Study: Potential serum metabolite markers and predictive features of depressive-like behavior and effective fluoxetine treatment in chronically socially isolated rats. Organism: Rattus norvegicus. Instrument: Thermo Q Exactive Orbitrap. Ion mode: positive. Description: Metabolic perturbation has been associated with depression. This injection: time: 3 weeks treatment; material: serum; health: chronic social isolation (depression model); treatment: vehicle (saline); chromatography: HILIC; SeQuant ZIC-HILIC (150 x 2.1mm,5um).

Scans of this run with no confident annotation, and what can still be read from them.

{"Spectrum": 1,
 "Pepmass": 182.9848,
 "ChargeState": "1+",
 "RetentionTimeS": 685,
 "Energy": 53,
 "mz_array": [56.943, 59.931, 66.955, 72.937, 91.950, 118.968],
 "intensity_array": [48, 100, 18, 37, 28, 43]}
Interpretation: Likely inorganic or metal-containing ion.

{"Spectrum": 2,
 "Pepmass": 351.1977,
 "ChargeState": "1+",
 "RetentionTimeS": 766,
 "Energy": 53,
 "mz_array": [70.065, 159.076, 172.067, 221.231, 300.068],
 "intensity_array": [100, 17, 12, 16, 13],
 "annotation": ["C4H8N+", "C6H11N2O3+", "", "", ""]}
Interpretation: [2M+H]+ of C6H13N3O3; best candidate, uncertain: Citrulline, NC(=O)NCCCC(N)C(=O)O. This ion alone may not settle the call.

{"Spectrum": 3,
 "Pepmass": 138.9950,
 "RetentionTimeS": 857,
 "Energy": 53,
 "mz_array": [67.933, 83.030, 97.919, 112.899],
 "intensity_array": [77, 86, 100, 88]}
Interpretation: Likely inorganic or metal-containing ion.

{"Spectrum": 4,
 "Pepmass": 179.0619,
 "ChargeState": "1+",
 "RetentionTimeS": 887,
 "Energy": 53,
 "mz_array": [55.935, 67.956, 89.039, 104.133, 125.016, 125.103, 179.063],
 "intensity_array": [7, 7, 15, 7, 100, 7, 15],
 "annotation": ["", "", "C7H5+ (loss of C4H7Cl)", "", "C7H6Cl+ (loss of C4H6)", "", "C11H12Cl+ (precursor)"]}
Interpretation: Ion formula probably C11H12Cl+.
Candidates for C11H13ClO [M+H-H2O]+, with the chance of each: 1-(4-chlorophenyl)cyclopentan-1-ol, OC1(c2ccc(Cl)cc2)CCCC1 (13%); 1-(2-chlorophenyl)cyclopentan-1-ol, OC1(c2ccccc2Cl)CCCC1 (6%); not listed (81%)

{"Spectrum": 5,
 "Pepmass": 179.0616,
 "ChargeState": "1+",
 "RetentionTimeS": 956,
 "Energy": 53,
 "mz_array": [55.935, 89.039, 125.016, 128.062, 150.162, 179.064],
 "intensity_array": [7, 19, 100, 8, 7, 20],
 "annotation": ["", "C7H5+ (loss of C4H7Cl)", "C7H6Cl+ (loss of C4H6)", "", "", "C11H12Cl+ (precursor)"]}
Interpretation: Ion formula probably C11H12Cl+.
Candidates for C11H13ClO [M+H-H2O]+, with the chance of each: 1-(4-chlorophenyl)cyclopentan-1-ol, OC1(c2ccc(Cl)cc2)CCCC1 (13%); 1-(2-chlorophenyl)cyclopentan-1-ol, OC1(c2ccccc2Cl)CCCC1 (6%); not listed (81%)

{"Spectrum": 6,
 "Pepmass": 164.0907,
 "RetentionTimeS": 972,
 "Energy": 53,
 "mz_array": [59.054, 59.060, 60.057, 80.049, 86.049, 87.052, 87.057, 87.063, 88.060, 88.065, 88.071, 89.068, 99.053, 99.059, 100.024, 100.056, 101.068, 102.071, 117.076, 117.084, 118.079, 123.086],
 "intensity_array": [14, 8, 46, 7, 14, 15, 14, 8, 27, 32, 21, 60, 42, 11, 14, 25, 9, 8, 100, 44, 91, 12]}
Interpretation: No confident formula. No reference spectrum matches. The spectrum may be mixed.

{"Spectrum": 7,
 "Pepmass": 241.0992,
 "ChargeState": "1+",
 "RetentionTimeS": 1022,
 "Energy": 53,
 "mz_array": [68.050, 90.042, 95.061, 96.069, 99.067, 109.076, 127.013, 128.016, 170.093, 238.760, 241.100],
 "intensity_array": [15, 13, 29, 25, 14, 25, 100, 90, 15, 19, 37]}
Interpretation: No confident formula. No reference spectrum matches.

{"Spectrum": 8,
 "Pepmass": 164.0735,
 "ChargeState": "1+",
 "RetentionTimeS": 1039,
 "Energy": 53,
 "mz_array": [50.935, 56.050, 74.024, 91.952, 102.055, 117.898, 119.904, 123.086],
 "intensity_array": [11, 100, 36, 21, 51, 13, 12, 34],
 "annotation": ["", "C3H6N+", "C2H4NO2+ (loss of C4H10S)", "", "C4H8NO2+ (piece *CCC(N)C(=O)O)", "", "", ""]}
Interpretation: [M]+ of C6H14NO2S, probably S-methylmethionine, C[S+](C)CCC(N)C(=O)O. Likely class: Carboxylic acids and derivatives.
Candidates for C6H14NO2S [M]+, with the chance of each: S-methylmethionine, C[S+](C)CCC(N)C(=O)O (89%); not listed (11%)

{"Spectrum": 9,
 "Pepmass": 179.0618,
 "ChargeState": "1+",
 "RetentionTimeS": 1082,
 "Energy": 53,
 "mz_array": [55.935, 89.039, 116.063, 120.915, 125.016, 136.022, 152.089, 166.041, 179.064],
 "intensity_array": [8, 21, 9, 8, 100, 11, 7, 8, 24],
 "annotation": ["", "C7H5+ (loss of C4H7Cl)", "", "", "C7H6Cl+ (loss of C4H6)", "", "", "", "C11H12Cl+ (precursor)"]}
Interpretation: Ion formula probably C11H12Cl+.
Candidates for C11H13ClO [M+H-H2O]+, with the chance of each: 1-(4-chlorophenyl)cyclopentan-1-ol, OC1(c2ccc(Cl)cc2)CCCC1 (13%); 1-(2-chlorophenyl)cyclopentan-1-ol, OC1(c2ccccc2Cl)CCCC1 (6%); not listed (81%)

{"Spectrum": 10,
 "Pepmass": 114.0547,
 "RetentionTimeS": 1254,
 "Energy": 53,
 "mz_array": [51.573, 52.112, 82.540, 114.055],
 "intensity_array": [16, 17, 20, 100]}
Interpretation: Composition C5H8NO2+; not identified further. This ion alone may not settle the call. The spectrum may be mixed.

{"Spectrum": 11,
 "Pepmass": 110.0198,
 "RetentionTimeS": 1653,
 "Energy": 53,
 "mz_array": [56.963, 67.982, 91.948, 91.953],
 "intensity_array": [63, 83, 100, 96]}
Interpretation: Likely inorganic or metal-containing ion.
